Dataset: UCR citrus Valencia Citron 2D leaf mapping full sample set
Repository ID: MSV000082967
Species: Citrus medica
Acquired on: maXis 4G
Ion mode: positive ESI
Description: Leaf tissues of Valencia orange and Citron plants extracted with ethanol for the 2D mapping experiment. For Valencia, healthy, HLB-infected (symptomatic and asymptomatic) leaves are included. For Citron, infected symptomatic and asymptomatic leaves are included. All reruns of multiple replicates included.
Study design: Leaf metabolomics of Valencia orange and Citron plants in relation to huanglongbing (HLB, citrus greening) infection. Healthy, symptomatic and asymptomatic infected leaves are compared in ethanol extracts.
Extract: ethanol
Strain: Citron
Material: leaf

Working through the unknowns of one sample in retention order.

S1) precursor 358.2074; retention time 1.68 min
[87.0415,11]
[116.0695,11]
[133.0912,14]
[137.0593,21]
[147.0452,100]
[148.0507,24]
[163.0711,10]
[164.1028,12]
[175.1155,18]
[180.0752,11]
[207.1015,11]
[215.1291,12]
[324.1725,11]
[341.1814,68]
Neutral losses: NH3 to 341.1814.

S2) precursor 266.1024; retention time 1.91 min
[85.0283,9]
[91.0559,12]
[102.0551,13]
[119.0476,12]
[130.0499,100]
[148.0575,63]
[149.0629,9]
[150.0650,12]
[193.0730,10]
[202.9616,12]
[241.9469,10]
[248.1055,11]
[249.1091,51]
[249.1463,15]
C13H16NO5+; most likely C13H15NO5 as [M+H]+. No structure assigned. Much of the strong signal is not assigned to this ion.

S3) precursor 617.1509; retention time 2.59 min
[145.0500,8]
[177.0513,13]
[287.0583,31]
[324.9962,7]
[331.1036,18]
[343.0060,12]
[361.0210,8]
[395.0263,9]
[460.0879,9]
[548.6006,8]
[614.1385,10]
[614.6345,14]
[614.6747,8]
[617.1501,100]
Tentatively kaempferol-3-O-rutinoside, CC1OC(OCC2OC(Oc3c(-c4ccc(O)cc4)oc4cc(O)cc(O)c4c3=O)C(O)C(O)C2O)C(O)C(O)C1O or a related isomer (C27H30O15, [M+Na]+). A better scan would help confirm this.
Chance of each structure for C27H30O15 [M+Na]+: kaempferol-3-O-rutinoside, CC1OC(OCC2OC(Oc3c(-c4ccc(O)cc4)oc4cc(O)cc(O)c4c3=O)C(O)C(O)C2O)C(O)C(O)C1O (26%); CC1OC(OC2C(CO)OC(Oc3cc(O)c4c(=O)c(-c5ccc(O)c(O)c5)coc4c3)C(O)C2O)C(O)C(O)C1O (4%); CC1OC(OC2C(Oc3c(-c4ccc(O)c(O)c4)oc4cccc(O)c4c3=O)OC(CO)C(O)C2O)C(O)C(O)C1O (3%); Veronicastroside, CC1OC(OC2C(Oc3cc(O)c4c(=O)cc(-c5ccc(O)c(O)c5)oc4c3)OC(CO)C(O)C2O)C(O)C(O)C1O (3%); other (64%)
Assigned peaks: 145.0500 C6H9O4+; 177.0513 C8H10NaO3+; 287.0583 C8H15O11+; 331.1036 C14H19O9+; 395.0263 C16H11O12+; 617.1501 C27H30NaO15+ precursor

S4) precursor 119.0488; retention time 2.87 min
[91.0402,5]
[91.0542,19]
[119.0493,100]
C8H7O+; most likely C8H6O as [M+H]+. No structure assigned. A better scan would help confirm this.
Chance of each structure: Phenylacetic acid, O=C(O)Cc1ccccc1 as [M+H-H2O]+ (15%); 2-methylbicyclo[4.1.0]hepta-1,3,5-trien-7-one, Cc1cccc2c(=O)c12 as [M+H]+ (3%); other (82%)
Assigned peaks: 91.0542 C7H7+ (loss of CO); 119.0493 C8H7O+ precursor

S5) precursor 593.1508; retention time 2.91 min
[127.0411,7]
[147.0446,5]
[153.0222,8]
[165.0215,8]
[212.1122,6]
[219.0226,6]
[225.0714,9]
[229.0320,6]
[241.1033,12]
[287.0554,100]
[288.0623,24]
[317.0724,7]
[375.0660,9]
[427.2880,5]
C27H29O15+; most likely C27H28O15 as [M+H]+. No structure assigned.
Assigned peaks: 147.0446 C9H7O2+; 229.0320 C9H9O7+; 287.0554 C15H11O6+; 317.0724 C9H17O12+

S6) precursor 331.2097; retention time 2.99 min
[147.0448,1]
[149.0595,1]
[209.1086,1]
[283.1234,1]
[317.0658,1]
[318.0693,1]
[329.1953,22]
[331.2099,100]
Tentative composition C15H32NaO6+. Another ion of the same compound would help confirm this.

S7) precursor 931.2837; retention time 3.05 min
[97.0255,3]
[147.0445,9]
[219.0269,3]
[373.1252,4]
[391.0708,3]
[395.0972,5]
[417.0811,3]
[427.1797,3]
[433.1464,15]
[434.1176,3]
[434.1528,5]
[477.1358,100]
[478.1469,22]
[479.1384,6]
Tentative composition C44H51O22+.
Assigned peaks: 147.0445 C9H7O2+; 395.0972 C18H19O10+; 433.1464 C22H25O9+

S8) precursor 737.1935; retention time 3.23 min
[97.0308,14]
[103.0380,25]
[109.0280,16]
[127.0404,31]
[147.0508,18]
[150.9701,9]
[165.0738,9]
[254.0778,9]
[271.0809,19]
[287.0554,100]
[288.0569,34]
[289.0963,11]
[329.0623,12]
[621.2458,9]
Tentative composition C33H37O19+.
Assigned peaks: 103.0380 C4H7O3+; 109.0280 C6H5O2+; 271.0809 C12H15O7+; 287.0554 C15H11O6+; 329.0623 C17H13O7+

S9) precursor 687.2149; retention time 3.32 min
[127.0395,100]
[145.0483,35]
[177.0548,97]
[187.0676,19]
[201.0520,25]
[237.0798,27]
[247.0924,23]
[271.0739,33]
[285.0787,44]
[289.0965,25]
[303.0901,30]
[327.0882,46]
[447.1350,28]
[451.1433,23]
Tentative composition C30H39O18+.
Assigned peaks: 127.0395 C6H7O3+; 145.0483 C6H9O4+; 177.0548 C10H9O3+; 271.0739 C19H11O2+; 285.0787 C9H17O10+; 303.0901 C9H19O11+; 447.1350 C15H27O15+; 451.1433 C18H27O13+

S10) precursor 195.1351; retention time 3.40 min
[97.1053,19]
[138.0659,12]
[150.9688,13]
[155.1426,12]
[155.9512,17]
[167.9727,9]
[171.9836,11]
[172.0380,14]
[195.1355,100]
The ion is C10H20NaO2+. Another ion of the same compound would help confirm this.

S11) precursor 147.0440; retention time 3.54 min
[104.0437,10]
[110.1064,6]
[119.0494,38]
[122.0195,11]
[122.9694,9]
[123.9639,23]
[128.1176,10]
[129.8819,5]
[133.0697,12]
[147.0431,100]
The ion is C9H7O2+.

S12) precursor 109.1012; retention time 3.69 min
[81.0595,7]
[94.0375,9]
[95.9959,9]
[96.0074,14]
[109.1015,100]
Tentative composition C8H13+. Possibly formed in the source.

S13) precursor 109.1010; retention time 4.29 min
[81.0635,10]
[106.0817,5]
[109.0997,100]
The ion is C8H13+. A better scan would help confirm this.

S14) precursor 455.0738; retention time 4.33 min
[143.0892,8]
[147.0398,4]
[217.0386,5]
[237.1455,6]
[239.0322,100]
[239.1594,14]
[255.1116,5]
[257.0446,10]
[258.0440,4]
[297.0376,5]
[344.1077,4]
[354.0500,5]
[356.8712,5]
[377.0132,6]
Tentative composition C24H16NaO8+.
Assigned peaks: 257.0446 C14H9O5+

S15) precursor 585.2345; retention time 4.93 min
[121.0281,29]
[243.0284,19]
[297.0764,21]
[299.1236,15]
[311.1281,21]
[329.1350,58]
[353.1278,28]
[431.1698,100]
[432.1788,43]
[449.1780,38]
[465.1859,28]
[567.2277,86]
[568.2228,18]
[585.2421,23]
Candidate ion formulas, none certain: C35H34N2NaO5+ (96% of fragment height).

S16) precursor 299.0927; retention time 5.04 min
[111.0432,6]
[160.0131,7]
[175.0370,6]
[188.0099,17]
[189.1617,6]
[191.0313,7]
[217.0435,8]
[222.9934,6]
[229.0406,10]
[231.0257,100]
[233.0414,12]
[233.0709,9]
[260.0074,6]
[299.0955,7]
Tentative composition C17H15O5+. A better scan would help confirm this. Much of the strong signal is not assigned to this ion.

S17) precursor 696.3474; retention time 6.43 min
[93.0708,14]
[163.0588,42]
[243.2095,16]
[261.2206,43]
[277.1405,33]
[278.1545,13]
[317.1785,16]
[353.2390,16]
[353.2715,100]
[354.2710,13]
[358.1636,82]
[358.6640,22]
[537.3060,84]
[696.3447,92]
Unassigned.

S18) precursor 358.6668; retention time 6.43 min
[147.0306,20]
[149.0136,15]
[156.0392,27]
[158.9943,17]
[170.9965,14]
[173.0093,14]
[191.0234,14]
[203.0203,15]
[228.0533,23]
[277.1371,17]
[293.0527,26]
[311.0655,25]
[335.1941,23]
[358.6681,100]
Unassigned.

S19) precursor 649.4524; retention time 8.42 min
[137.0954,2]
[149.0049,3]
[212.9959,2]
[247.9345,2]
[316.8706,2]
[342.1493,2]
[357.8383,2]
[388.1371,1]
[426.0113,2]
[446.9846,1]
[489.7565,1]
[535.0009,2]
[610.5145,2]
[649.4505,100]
Tentative composition C32H66NaO11+. Another ion of the same compound would help confirm this.

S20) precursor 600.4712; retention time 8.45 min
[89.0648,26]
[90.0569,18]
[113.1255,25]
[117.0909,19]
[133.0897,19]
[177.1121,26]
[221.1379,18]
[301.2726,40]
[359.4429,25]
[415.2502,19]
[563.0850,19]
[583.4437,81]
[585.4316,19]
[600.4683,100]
Tentatively Polidocanol, CCCCCCCCCCCCOCCOCCOCCOCCOCCOCCOCCOCCOCCO or a related isomer (C30H62O10, [M+NH4]+).

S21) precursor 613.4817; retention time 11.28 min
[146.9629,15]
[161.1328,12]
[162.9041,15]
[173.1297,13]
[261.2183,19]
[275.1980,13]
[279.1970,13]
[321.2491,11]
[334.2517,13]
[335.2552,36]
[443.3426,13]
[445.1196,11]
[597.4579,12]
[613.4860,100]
Tentative composition C39H65O5+. A better scan would help confirm this.
